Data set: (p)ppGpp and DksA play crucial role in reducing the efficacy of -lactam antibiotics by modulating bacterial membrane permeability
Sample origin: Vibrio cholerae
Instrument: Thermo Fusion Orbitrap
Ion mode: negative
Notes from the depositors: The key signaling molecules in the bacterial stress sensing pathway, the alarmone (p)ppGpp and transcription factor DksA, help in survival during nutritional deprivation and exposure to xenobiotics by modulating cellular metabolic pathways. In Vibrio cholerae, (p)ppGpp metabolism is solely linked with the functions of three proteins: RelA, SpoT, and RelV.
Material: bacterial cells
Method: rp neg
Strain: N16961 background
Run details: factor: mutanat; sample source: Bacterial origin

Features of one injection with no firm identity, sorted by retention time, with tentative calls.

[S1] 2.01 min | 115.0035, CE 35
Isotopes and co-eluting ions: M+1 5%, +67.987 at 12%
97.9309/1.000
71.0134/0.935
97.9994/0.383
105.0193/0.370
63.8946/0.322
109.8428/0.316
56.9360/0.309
Composition C4H3O4-; not identified further. A better scan would help confirm this. Much of the strong signal is not assigned to this ion.

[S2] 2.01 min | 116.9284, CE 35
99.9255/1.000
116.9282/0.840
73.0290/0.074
Reads as inorganic or metal-containing ion. (p = 0.65)

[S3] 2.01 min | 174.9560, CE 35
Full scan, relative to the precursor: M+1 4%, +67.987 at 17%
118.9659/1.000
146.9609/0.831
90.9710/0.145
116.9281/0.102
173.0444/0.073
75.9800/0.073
Probably not a sample metabolite as such: calcium adduct ion, CaC3H3O6-. (p = 0.89)

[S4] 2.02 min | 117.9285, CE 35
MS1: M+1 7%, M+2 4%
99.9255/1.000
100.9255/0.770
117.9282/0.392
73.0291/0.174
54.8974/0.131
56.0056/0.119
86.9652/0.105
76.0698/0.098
Reads as inorganic or metal-containing ion. (p = 0.80)

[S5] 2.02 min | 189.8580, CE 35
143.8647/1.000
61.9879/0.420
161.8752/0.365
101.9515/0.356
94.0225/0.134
Reads as inorganic or metal-containing ion. A better scan would help confirm this. (p = 0.78)

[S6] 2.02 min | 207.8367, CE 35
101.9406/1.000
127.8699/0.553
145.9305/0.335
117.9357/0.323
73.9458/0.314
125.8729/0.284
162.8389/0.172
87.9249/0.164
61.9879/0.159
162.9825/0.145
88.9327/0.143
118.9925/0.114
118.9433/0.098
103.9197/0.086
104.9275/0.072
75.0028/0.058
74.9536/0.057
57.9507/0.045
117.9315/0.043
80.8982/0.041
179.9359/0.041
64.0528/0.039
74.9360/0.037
Reads as inorganic or metal-containing ion. (p = 0.80) The spectrum may be mixed.

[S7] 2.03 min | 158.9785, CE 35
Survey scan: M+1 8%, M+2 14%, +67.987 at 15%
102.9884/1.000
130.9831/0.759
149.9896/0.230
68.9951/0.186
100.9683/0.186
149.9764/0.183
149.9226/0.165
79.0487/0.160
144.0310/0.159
Probably not a sample metabolite as such: magnesium adduct ion, MgC3H3O6-. (p = 0.86)

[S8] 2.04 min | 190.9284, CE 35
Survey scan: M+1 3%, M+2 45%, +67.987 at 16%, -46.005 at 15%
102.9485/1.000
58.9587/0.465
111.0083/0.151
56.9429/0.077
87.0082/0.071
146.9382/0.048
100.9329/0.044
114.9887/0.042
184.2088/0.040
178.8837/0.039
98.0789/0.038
Reads as inorganic or metal-containing ion. (p = 0.80)

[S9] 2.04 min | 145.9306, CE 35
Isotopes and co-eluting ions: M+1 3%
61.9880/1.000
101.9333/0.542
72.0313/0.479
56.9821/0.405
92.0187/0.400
Reads as inorganic or metal-containing ion. A better scan would help confirm this. (p = 0.78)

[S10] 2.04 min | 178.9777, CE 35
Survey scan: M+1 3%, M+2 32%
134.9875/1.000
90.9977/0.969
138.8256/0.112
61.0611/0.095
Reads as inorganic or metal-containing ion. A better scan would help confirm this. (p = 0.78)

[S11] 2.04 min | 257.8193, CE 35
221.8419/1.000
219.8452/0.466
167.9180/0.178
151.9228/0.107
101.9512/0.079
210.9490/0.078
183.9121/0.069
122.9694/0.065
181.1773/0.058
Reads as inorganic or metal-containing ion. (p = 0.80)

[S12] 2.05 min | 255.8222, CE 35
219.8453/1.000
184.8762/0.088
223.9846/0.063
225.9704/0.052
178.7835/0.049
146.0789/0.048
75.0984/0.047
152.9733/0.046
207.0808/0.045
Reads as inorganic or metal-containing ion. (p = 0.65)

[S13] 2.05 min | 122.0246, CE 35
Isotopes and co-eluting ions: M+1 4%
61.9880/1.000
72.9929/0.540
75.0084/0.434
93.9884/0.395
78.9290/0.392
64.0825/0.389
Tentative composition C6H4NO2-. A better scan would help confirm this. Much of the strong signal is not assigned to this ion.

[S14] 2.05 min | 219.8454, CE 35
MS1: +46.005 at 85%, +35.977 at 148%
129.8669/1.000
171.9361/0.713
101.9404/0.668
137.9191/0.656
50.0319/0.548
Reads as inorganic or metal-containing ion. (p = 0.65)

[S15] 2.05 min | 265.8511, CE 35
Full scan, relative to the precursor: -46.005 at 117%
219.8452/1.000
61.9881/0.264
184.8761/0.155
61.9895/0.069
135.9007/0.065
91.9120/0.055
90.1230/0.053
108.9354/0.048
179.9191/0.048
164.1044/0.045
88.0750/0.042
Reads as inorganic or metal-containing ion. (p = 0.80)

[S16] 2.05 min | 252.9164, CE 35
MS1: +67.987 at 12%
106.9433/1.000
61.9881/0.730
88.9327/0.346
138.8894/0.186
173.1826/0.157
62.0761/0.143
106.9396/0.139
Reads as inorganic or metal-containing ion. (p = 0.80)

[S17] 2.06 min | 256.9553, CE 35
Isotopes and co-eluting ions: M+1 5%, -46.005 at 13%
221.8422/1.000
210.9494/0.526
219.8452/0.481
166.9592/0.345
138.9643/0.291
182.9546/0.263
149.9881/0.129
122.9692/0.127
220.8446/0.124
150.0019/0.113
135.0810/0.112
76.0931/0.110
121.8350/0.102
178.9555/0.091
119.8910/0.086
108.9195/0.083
Reads as inorganic or metal-containing ion. (p = 0.80)

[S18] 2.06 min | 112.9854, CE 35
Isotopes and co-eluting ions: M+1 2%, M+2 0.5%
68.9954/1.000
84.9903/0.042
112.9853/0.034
Tentatively Trifluoroacetic acid, O=C(O)C(F)(F)F or a related isomer (C2HF3O2, [M-H]-). (p = 0.51).
Assigned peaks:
68.9954 CF3- (loss of CO2)
84.9903 CF3O- (loss of CO)
112.9853 C2F3O2- precursor
Possible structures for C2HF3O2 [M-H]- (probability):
Trifluoroacetic acid, O=C(O)C(F)(F)F, p=0.48
not listed, p=0.52

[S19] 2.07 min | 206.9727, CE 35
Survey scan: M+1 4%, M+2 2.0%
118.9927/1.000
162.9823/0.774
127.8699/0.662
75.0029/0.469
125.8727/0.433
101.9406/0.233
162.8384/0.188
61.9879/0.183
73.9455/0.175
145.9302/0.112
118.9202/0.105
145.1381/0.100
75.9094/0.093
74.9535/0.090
Reads as inorganic or metal-containing ion. (p = 0.80)
